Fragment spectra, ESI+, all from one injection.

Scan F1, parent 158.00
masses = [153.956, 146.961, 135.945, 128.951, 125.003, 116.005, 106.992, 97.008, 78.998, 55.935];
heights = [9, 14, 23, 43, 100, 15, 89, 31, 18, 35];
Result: Likely inorganic or metal-containing ion. Confidence 0.80. RT 70 s.

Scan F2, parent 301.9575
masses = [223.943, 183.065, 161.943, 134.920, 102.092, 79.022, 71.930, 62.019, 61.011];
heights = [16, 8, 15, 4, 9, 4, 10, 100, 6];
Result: Likely inorganic or metal-containing ion. Confidence 0.80. RT 67 s.

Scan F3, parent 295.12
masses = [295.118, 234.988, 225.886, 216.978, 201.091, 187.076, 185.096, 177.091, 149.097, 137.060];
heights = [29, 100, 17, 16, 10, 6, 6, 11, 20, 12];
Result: By mass alone: 149.097 C10H13O+. RT 69 s.

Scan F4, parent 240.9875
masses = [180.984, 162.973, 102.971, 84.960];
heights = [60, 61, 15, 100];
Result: Likely inorganic or metal-containing ion. Confidence 0.80. RT 70 s.

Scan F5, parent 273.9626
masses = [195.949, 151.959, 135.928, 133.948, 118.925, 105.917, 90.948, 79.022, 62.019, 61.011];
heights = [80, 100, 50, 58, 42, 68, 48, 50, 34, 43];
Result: Likely inorganic or metal-containing ion. Confidence 0.80. RT 69 s.

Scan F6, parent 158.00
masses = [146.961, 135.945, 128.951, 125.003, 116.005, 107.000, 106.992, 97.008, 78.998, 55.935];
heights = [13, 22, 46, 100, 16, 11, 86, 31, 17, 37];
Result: Likely inorganic or metal-containing ion. Confidence 0.80. RT 67 s.

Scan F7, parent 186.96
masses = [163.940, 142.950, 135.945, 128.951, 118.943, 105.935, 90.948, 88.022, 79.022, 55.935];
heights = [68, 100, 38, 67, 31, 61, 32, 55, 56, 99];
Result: Likely inorganic or metal-containing ion. Confidence 0.80. RT 68 s.

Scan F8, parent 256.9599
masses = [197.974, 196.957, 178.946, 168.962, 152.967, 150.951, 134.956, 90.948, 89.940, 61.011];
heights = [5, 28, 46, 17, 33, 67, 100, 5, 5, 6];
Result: Likely inorganic or metal-containing ion. Confidence 0.80. RT 69 s.

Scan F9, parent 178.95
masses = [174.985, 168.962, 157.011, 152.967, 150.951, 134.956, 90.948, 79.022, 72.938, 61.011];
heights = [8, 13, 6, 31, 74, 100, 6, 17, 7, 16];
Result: Likely inorganic or metal-containing ion. Confidence 0.80. RT 68 s.

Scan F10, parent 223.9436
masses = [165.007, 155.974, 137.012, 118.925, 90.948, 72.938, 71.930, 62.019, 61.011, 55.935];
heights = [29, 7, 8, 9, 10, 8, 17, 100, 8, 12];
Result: Likely inorganic or metal-containing ion. Confidence 0.80. RT 70 s.

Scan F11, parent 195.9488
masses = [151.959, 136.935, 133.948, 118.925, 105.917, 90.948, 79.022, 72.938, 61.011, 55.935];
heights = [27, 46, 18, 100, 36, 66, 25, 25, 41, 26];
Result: Likely inorganic or metal-containing ion. Confidence 0.80. RT 68 s.

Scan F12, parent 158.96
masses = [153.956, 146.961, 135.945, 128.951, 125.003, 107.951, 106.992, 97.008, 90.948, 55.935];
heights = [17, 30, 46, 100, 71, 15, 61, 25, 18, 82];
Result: Likely inorganic or metal-containing ion. Confidence 0.80. RT 69 s.

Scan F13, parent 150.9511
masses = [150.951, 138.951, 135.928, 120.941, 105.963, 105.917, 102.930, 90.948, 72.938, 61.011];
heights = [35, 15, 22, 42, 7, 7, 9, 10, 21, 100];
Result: Likely inorganic or metal-containing ion. Confidence 0.80. RT 67 s.

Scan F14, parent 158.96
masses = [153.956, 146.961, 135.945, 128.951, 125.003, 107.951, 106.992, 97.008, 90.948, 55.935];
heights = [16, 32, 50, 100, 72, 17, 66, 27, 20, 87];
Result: Likely inorganic or metal-containing ion. Confidence 0.80. RT 73 s.

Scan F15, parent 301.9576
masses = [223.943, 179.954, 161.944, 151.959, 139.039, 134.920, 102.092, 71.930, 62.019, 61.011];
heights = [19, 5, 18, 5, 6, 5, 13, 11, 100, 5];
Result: Likely inorganic or metal-containing ion. Confidence 0.80. RT 71 s.

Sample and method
Species: Euphorbiaceae
Acquired on: Q-Exactive Plus
Study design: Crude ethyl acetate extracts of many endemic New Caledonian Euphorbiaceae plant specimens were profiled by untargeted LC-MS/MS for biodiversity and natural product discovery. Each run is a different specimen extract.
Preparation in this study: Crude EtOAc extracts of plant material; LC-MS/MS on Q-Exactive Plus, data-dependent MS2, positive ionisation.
Extract: ethyl acetate
Setting: New Caledonia
Method: Q-Exactive Plus, ddMS2, positive mode
Material: plant crude extract
Study: New Caledonian Euphorbiaceae part2
